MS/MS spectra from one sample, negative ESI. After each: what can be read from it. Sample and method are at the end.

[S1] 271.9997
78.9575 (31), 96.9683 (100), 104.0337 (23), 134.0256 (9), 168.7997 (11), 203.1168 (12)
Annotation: Reads as inorganic or metal-containing ion. Confidence 0.65. Elutes at 9.6 min. CE 35.

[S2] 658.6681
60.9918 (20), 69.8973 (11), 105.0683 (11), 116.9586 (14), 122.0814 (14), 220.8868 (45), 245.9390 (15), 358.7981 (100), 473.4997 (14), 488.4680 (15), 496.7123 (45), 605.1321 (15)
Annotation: Reads as inorganic or metal-containing ion. Confidence 0.80. Elutes at 17.3 min. CE 35.

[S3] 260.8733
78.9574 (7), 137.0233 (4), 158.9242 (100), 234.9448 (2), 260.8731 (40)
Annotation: Reads as inorganic or metal-containing ion. Confidence 0.65. Elutes at 13.8 min. CE 35.

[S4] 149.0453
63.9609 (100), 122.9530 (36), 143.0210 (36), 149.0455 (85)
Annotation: Ion formula C5H9O5-; adduct and structure open. Much of the strong signal is not assigned to this ion. The spectrum may be mixed. Elutes at 3.9 min. CE 35.

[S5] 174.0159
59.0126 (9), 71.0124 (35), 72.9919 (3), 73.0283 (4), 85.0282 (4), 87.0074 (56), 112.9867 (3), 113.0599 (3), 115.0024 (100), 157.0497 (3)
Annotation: Candidate ion formulas, none certain: C4H4N3O5- (score 0.65, explains 71%). The first would be C4H5N3O5 as [M-H]-. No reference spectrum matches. Elutes at 7.1 min. CE 35.

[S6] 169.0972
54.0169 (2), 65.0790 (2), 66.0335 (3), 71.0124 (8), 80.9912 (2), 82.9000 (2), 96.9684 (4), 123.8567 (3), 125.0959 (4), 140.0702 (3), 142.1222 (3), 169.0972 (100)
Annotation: Best ion formula, uncertain: C8H13N2O2-. This spectrum alone may not be enough to confirm it. Elutes at 12.2 min. CE 35.

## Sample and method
Species: Mus musculus
Instrument: Thermo Q Exactive Orbitrap
This injection: material: fetal brain; treatment: 13C-glucose infusion of dam for 3 hours; genotype: Akita diabetic dam; time: embryonic day 18; health: diabetic pregnancy (hyperglycemic); chromatography: HILIC; SeQuant ZIC-HILIC (150 x 2.1mm,5um)
Title: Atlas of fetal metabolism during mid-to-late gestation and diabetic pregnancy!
